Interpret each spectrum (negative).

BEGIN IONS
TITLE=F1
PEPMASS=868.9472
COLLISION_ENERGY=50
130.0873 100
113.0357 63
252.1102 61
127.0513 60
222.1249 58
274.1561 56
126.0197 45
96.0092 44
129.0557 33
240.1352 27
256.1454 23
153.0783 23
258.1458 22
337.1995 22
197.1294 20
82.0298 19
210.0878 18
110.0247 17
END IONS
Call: Low-mass fragments fit 130.0873 C6H12NO2-, 129.0557 C6H9O3-, 127.0513 C5H7N2O2-, 126.0197 C5H4NO3-, 113.0357 C4H5N2O2-, 110.0247 C5H4NO2-, 96.0092 C4H2NO2-, 82.0298 C4H4NO-.

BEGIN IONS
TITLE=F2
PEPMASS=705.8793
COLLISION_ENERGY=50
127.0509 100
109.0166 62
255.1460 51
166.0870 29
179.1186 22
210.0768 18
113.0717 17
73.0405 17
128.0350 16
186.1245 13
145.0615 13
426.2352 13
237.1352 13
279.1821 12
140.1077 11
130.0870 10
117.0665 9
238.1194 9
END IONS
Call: Low-mass fragments fit 145.0615 C5H9N2O3-, 140.1077 C8H14NO-, 130.0870 C6H12NO2-, 128.0350 C5H6NO3-, 127.0509 C5H7N2O2-, 117.0665 C4H9N2O2-, 113.0717 C5H9N2O-, 73.0405 C2H5N2O-.

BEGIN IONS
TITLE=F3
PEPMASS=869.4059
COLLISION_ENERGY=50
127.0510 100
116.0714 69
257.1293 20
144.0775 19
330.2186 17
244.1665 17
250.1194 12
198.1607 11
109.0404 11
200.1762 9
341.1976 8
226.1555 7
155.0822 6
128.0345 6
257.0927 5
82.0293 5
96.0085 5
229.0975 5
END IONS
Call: Low-mass fragments fit 155.0822 C7H11N2O2-, 144.0775 C5H10N3O2-, 128.0345 C5H6NO3-, 127.0510 C5H7N2O2-, 116.0714 C5H10NO2-, 109.0404 C5H5N2O-, 96.0085 C4H2NO2-, 82.0293 C4H4NO-.

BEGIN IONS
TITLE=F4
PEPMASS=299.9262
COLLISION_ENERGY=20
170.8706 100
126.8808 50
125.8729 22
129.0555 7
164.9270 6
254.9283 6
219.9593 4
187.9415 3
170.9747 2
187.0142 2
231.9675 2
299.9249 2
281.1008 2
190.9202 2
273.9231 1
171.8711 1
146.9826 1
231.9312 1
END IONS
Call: Reads as inorganic or metal-containing ion. Estimated probability 0.80.

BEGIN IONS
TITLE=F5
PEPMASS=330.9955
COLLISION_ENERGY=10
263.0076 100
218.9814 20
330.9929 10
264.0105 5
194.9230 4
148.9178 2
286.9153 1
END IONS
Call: Reads as inorganic or metal-containing ion. This scan alone may not settle the call. Estimated probability 0.77.

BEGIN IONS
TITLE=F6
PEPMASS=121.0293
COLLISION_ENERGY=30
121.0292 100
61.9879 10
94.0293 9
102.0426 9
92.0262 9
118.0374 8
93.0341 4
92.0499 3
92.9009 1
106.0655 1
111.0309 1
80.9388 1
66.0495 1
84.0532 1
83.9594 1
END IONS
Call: Ion formula C7H5O2-; adduct and structure open.

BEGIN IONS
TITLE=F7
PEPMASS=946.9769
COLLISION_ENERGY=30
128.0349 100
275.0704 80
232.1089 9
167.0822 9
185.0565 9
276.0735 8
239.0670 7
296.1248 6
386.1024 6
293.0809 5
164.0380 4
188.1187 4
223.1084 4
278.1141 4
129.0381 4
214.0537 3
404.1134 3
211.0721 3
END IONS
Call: Low-mass fragments fit 167.0822 C8H11N2O2-, 128.0349 C5H6NO3-.

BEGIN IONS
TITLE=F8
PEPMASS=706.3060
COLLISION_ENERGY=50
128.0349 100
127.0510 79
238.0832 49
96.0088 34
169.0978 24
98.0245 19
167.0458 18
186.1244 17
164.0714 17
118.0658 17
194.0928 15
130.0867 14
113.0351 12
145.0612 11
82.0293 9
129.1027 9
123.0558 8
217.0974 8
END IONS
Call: Low-mass fragments fit 169.0978 C8H13N2O2-, 145.0612 C5H9N2O3-, 128.0349 C5H6NO3-, 127.0510 C5H7N2O2-, 118.0658 C8H8N-, 113.0351 C4H5N2O2-, 98.0245 C4H4NO2-, 96.0088 C4H2NO2-, 82.0293 C4H4NO-.

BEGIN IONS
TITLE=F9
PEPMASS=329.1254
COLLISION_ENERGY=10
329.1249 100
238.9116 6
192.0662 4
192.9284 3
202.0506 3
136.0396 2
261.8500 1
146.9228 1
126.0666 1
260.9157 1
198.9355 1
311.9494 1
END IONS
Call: Best ion formula, uncertain: C16H17N4O4-. This scan alone may not settle the call.

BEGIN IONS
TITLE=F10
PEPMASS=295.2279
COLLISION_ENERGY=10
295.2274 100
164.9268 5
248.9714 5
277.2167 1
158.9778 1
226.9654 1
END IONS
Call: Ion C18H31O3-, likely [M-H]- of C18H32O3; structure open.

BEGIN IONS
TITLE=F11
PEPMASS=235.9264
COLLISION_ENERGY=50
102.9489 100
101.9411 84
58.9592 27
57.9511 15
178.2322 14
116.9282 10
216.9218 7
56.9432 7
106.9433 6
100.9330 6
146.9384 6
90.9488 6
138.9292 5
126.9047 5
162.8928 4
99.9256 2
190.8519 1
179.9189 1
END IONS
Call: Reads as inorganic or metal-containing ion. Estimated probability 0.80.

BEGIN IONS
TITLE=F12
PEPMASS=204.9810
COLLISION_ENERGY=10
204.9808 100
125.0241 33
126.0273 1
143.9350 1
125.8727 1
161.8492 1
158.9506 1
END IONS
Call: Ion C6H5O6S-, likely [M-H]- of C6H6O6S; structure open. Estimated probability 0.75.
Peaks: m/z 125.0241 C6H5O3- (loss of SO3) | m/z 204.9808 C6H5O6S- (precursor)

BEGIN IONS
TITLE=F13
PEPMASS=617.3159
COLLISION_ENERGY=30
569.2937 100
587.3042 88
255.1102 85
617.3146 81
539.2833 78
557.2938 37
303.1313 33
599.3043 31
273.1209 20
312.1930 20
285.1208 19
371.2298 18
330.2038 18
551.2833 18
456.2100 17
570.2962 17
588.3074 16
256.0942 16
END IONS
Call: Mass differences fit H2O to 599.3043, CH2O to 587.3042, C2H4O2 to 557.2938.

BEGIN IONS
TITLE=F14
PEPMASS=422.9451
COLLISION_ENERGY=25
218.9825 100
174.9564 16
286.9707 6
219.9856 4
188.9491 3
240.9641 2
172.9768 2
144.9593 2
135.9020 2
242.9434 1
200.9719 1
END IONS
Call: Reads as inorganic or metal-containing ion. Estimated probability 0.80.

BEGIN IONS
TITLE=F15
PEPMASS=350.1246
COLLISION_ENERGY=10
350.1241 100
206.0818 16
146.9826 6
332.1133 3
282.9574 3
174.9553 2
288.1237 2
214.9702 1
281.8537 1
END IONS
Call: Ion C17H20NO7-, likely [M-H]- of C17H21NO7; structure open. Estimated probability 0.76.
Peaks: m/z 206.0818 C11H12NO3- | m/z 288.1237 C16H18NO4- (loss of CH2O3) | m/z 332.1133 C17H18NO6- (loss of H2O) | m/z 350.1241 C17H20NO7- (precursor)

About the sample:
Species named by the depositors: Homo sapiens
Project: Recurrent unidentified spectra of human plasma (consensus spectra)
